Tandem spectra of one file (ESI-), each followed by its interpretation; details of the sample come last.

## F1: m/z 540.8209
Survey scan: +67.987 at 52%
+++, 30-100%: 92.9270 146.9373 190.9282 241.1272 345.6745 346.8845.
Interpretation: Likely inorganic or metal-containing ion. (p = 0.65). tR 0.2 min. CE 25.

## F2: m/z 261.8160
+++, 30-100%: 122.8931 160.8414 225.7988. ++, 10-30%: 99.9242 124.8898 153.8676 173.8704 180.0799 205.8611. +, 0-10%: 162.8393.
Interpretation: Likely inorganic or metal-containing ion. (p = 0.65). tR 0.3 min. CE 25.

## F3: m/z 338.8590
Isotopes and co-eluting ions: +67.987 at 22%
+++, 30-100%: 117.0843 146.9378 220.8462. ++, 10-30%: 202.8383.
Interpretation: Likely inorganic or metal-containing ion. (p = 0.65). tR 0.3 min. CE 25.

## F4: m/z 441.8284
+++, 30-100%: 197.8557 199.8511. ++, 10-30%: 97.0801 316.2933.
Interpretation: Likely inorganic or metal-containing ion. (p = 0.65). tR 0.5 min. CE 25.

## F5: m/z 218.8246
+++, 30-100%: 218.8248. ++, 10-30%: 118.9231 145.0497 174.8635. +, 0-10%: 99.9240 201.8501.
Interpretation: Likely inorganic or metal-containing ion. (p = 0.80). tR 0.6 min. CE 25.

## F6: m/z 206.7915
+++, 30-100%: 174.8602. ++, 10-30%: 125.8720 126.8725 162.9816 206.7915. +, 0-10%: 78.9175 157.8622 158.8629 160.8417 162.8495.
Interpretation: Likely inorganic or metal-containing ion. (p = 0.65). tR 0.7 min. CE 25.

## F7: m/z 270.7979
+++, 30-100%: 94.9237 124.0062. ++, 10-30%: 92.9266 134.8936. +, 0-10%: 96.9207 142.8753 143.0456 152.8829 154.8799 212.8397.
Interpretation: Likely inorganic or metal-containing ion. (p = 0.65). tR 0.8 min. CE 25.

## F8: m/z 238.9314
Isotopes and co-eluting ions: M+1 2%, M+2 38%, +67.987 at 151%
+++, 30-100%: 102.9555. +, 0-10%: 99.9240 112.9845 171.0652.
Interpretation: Likely inorganic or metal-containing ion. (p = 0.65). tR 0.8 min. CE 25.

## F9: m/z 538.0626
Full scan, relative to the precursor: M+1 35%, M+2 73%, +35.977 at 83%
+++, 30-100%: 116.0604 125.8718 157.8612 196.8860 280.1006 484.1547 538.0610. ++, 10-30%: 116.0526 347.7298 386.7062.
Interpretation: Likely inorganic or metal-containing ion. (p = 0.65). tR 1.1 min. CE 25.

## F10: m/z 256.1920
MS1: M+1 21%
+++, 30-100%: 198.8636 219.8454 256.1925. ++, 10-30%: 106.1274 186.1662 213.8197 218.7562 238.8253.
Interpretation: Tentative composition C14H26NO3-. Some main peaks are unassigned, so the spectrum may be mixed. tR 1.3 min. CE 25.

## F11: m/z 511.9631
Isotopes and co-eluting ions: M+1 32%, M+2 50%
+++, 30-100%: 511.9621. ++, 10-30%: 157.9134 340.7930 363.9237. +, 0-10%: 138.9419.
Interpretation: Likely inorganic or metal-containing ion. (p = 0.65). tR 1.4 min. CE 25.

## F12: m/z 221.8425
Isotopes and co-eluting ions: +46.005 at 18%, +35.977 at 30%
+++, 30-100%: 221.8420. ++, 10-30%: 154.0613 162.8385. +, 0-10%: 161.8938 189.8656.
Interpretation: Likely inorganic or metal-containing ion. (p = 0.65). tR 2.2 min. CE 25.

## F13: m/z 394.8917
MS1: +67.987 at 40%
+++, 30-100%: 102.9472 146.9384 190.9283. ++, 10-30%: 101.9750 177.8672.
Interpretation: Likely inorganic or metal-containing ion. (p = 0.65). tR 2.2 min. CE 25.

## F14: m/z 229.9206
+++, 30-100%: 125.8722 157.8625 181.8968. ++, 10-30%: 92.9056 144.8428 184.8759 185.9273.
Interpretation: Likely inorganic or metal-containing ion. (p = 0.80) The spectrum may be mixed. tR 2.3 min. CE 25.

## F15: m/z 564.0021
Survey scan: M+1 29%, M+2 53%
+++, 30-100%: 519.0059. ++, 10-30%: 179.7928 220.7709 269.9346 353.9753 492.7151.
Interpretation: Likely inorganic or metal-containing ion. (p = 0.65). tR 2.3 min. CE 25.

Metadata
Mass spectrometer: Thermo Q Exactive Orbitrap
Study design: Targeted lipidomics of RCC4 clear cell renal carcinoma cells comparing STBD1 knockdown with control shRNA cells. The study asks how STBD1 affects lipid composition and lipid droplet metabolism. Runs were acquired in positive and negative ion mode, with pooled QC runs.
This injection: run type: pooled QC; method: negative ion mode; chromatography: Reversed phase; ACQUITY UPLC CSH C18 (150 x 2.1mm,1.7um); sample source: Renal cancer cells (RCC4) Factor Value[Ion
Study: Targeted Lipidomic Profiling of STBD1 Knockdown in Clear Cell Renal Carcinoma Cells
